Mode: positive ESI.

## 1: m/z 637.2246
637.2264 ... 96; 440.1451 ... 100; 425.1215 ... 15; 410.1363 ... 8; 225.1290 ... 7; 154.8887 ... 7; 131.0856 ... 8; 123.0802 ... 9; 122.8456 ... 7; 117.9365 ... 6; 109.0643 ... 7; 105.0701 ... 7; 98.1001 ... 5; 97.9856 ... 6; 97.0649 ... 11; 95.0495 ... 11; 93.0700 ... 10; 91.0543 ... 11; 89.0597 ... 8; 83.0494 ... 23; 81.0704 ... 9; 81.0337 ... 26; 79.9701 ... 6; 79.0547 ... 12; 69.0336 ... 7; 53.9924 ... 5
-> Small ions: 83.0494 C5H7O+, 81.0337 C5H5O+, 79.0547 C6H7+. Candidate ion formulas, none certain: C32H38NaO12+ (score 0.12, explains 89%). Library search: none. Eluted at 3.6 min.

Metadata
Sample origin: Homo sapiens
Instrument: Q Exactive
Run details: treatment: bacteriophage therapy with antibiotics; material: saliva swab; extract: methanol-water (4:1); clinical group: Staphylococcus aureus device infection; method: C18 reverse phase, positive ESI, Q Exactive; time: day 6
Title: Bacteriophage
